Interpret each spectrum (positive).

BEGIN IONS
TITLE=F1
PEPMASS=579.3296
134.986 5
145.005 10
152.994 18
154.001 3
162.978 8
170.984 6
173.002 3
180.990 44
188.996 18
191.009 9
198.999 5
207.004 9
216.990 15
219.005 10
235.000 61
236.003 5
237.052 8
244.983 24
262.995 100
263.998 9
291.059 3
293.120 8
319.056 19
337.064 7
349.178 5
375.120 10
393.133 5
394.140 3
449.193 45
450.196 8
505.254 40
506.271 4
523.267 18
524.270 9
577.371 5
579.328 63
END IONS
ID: Best ion formula, uncertain: C28H52O10P+. (p = 0.67). RT = 7.3 min.
Assigned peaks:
- 145.005 C5H6O3P+
- 152.994 C3H6O5P+
- 170.984 C6H4O4P+
- 180.990 C4H6O6P+
- 188.996 C6H6O5P+
- 216.990 C7H6O6P+
- 219.005 C7H8O6P+
- 235.000 C7H8O7P+
- 237.052 C8H14O6P+
- 262.995 C8H8O8P+
- 349.178 C16H30O6P+
- 449.193 C20H34O9P+ (C8H18O lost)
- 505.254 C24H42O9P+ (C4H10O lost)
- 523.267 C24H44O10P+ (C4H8 lost)
- 579.328 C28H52O10P+ precursor

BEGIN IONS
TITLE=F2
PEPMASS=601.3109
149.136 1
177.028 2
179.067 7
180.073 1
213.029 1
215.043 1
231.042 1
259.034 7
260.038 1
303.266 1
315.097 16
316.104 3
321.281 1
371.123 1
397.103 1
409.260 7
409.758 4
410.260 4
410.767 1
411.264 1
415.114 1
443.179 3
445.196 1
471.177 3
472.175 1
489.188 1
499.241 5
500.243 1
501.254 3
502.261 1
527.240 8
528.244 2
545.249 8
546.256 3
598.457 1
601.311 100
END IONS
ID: Likely formula C28H51O10P ([M+Na]+, ion C28H51NaO10P+). (p = 0.82). RT = 7.3 min.
Assigned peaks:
- 177.028 C4H11NaO4P+
- 179.067 C8H12NaO3+
- 213.029 C7H11NaO4P+
- 259.034 C8H13NaO6P+
- 303.266 C19H36NaO+
- 315.097 C12H21NaO6P+
- 371.123 C15H25NaO7P+
- 409.260 C23H37O6+ (C5H14NaO4P lost)
- 410.260 C23H39O4P+•
- 415.114 C16H25NaO9P+ (C12H26O lost)
- 443.179 C19H33NaO8P+ (C9H18O2 lost)
- 445.196 C19H35NaO8P+ (C9H16O2 lost)
- 471.177 C20H33NaO9P+ (C8H18O lost)
- 499.241 C23H41NaO8P+ (C5H10O2 lost)
- 527.240 C24H41NaO9P+ (C4H10O lost)
- 545.249 C24H43NaO10P+ (C4H8 lost)
- 601.311 C28H51NaO10P+ precursor

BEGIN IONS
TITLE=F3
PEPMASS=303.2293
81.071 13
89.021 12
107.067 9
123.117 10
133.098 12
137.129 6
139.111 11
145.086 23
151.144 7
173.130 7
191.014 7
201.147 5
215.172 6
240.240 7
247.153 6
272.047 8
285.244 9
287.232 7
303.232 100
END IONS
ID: By mass alone: 145.086 C7H13O3+, 123.117 C9H15+. No confident formula. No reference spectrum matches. RT = 7.2 min

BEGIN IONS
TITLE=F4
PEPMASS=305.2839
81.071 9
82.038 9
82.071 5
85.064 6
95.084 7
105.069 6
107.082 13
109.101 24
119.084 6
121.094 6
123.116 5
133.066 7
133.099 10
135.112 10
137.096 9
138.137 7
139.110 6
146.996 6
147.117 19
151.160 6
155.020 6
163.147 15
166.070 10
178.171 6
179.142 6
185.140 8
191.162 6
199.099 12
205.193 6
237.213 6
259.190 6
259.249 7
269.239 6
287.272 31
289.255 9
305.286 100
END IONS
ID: Composition C21H37O+; not identified further. RT = 7.2 min

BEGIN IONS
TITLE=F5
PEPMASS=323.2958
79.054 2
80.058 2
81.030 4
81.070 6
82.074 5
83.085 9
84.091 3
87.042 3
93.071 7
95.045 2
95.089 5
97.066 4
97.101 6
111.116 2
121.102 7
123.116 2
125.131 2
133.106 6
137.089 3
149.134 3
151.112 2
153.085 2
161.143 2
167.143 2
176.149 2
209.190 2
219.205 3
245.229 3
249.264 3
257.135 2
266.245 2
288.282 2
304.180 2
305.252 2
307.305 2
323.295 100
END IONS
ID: Best ion formula, uncertain: C21H39O2+. RT = 7.2 min

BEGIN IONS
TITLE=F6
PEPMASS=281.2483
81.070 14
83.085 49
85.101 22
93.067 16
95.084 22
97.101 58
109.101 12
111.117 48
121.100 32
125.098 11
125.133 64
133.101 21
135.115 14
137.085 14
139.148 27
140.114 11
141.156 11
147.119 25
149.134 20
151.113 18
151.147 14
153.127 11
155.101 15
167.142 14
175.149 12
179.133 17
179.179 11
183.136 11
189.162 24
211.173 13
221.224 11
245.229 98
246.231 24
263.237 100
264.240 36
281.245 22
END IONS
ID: Composition C18H33O2+; not identified further. This scan alone may not settle the call. RT = 7.2 min

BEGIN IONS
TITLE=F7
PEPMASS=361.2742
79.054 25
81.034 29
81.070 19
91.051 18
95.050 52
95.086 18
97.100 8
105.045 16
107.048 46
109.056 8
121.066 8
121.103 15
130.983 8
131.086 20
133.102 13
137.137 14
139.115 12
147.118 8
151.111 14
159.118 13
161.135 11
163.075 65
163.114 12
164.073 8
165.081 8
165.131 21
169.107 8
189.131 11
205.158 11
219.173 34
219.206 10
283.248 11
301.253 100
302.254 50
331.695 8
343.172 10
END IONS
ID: Composition C23H37O3+; not identified further. This scan alone may not settle the call. (p = 0.97). RT = 7.1 min.
Assigned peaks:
- 79.054 C6H7+
- 81.034 C5H5O+
- 81.070 C6H9+
- 95.050 C6H7O+
- 95.086 C7H11+
- 131.086 C10H11+
- 133.102 C10H13+
- 151.111 C10H15O+
- 159.118 C12H15+
- 163.075 C10H11O2+ (C13H26O lost)
- 205.158 C14H21O+ (C9H16O2 lost)
- 301.253 C21H33O+ (C2H4O2 lost)
Ranked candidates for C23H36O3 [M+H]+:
- 3alpha-Acetyloxy-5alpha-pregnan-20-one, CC(=O)OC1CCC2(C)C(CCC3C2CCC2(C)C(C(C)=O)CCC32)C1: 0.13
- CCC1CC(=O)CC2CCC3C4CCC(OC(C)=O)C4(C)CCC3C12C: 0.05
- CC(=O)OC1(C(C)=O)CCC2(C)C(CCC3C4CCCC4(C)CCC32)C1: 0.05
- CC(=O)OC1CCC2C3CCC4CC(C(C)=O)CCC4(C)C3CCC12C: 0.04
- CC(=O)OC(C)C1CCC2C3CCC4CC(=O)CCC4(C)C3CCC12C: 0.03
- something else: 0.70

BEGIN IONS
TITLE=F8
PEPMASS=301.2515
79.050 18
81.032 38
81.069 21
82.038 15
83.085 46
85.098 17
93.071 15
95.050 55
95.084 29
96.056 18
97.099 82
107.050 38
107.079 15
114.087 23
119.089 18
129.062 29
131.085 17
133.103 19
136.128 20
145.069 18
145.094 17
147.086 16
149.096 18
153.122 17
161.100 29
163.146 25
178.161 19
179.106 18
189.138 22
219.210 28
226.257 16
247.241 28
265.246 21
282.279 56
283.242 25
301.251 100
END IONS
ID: Composition C21H33O+; not identified further. This scan alone may not settle the call. RT = 7.1 min

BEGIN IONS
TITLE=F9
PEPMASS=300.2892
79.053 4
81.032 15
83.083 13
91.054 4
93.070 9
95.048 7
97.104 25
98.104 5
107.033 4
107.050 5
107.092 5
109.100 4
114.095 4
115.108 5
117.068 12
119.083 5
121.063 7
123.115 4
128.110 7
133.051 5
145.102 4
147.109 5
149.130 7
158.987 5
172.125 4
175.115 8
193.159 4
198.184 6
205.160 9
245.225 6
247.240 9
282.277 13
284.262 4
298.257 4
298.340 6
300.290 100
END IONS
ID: Best ion formula, uncertain: C18H38NO2+. RT = 7.1 min

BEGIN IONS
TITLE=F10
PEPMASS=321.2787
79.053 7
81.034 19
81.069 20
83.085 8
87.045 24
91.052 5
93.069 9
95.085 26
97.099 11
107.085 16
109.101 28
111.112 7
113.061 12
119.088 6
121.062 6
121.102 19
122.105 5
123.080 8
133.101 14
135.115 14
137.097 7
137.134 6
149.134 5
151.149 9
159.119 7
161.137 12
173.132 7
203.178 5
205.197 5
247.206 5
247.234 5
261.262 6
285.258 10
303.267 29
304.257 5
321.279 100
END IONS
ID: A weak lead: FA 21:3, C21H36O2, [M+H]+. (p = 0.55). RT = 7.3 min.
Assigned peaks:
- 79.053 C6H7+
- 81.034 C5H5O+
- 83.085 C6H11+
- 93.069 C7H9+
- 95.085 C7H11+
- 107.085 C8H11+
- 109.101 C8H13+
- 113.061 C6H9O2+
- 121.102 C9H13+
- 123.080 C8H11O+ (C13H26O lost)
- 133.101 C10H13+ (C11H24O2 lost)
- 137.097 C9H13O+ (C12H24O lost)
- 151.149 C11H19+ (C10H18O2 lost)
- 173.132 C13H17+ (C8H20O2 lost)
- 247.206 C17H27O+ (C4H10O lost)
- 285.258 C21H33+ (2 H2O lost)
- 303.267 C21H35O+ (H2O lost)
- 321.279 C21H37O2+ precursor

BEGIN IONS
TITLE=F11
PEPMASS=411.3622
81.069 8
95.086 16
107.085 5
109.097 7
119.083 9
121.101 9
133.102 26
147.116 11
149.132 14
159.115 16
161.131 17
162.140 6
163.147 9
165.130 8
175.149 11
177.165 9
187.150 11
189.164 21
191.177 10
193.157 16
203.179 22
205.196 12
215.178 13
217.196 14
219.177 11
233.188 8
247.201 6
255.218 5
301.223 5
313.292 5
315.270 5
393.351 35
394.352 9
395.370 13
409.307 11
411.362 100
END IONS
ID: Composition C29H47O+; not identified further. RT = 7.2 min

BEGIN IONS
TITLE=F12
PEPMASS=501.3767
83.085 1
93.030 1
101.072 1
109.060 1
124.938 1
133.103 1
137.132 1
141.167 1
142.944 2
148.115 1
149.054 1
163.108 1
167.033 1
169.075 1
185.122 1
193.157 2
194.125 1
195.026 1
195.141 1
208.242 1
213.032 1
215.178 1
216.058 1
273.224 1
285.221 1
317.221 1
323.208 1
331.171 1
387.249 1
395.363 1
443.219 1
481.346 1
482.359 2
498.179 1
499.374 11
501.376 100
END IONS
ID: Best ion formula, uncertain: C26H54NaO7+. This ion alone may not settle the call. RT = 7.2 min

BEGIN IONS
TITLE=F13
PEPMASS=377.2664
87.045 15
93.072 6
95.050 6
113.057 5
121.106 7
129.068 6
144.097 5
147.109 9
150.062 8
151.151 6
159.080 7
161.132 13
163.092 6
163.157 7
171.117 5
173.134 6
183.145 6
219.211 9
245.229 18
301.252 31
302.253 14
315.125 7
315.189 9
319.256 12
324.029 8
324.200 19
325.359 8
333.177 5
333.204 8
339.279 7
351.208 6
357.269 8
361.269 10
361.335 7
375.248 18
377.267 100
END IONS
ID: Best ion formula, uncertain: C21H38NaO4+. This scan alone may not settle the call. RT = 7.1 min

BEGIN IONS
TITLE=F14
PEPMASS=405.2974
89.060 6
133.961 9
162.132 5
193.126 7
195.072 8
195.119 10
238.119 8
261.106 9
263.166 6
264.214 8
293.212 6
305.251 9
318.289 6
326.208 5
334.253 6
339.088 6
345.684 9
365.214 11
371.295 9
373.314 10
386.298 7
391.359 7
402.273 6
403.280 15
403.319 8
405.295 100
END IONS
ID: Composition C23H42NaO4+; not identified further. This ion alone may not settle the call. RT = 7.1 min

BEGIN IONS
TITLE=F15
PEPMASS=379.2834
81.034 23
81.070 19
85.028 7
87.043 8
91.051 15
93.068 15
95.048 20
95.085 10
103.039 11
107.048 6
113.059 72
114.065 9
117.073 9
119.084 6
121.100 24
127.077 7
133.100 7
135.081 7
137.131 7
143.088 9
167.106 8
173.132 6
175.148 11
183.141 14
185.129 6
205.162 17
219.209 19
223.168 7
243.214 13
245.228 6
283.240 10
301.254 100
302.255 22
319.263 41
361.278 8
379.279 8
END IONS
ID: Likely formula C23H38O4 ([M+H]+, ion C23H39O4+). This scan alone may not settle the call. (p = 0.81). RT = 7.1 min.
Assigned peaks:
- 81.034 C5H5O+
- 81.070 C6H9+
- 85.028 C4H5O2+
- 87.043 C4H7O2+
- 95.085 C7H11+
- 103.039 C4H7O3+
- 107.048 C7H7O+
- 113.059 C6H9O2+
- 135.081 C9H11O+
- 173.132 C13H17+
- 175.148 C13H19+
- 223.168 C14H23O2+ (C9H16O2 lost)
- 301.254 C21H33O+ (C2H6O3 lost)
- 319.263 C21H35O2+ (C2H4O2 lost)
Ranked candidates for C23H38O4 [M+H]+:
- Persenone A, CCCCCC=CCC=CCCCCCC=CC(=O)CC(O)COC(C)=O: 0.39
- something else: 0.61

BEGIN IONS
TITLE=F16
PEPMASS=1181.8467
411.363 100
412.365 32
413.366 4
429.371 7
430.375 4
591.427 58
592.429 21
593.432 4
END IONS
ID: Composition C70H117O14+; not identified further. Much of the strong signal is not assigned to this ion. RT = 7.1 min

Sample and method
Organism or sample type: Homo sapiens
MS platform: maXis
Preparation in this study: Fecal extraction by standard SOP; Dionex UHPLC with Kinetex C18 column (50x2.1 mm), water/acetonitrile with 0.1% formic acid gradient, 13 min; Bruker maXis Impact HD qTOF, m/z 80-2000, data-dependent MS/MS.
Run details: material: feces
Title: Danone fermentation study
Keywords: fecal, fermentation, fermented foods
Accession: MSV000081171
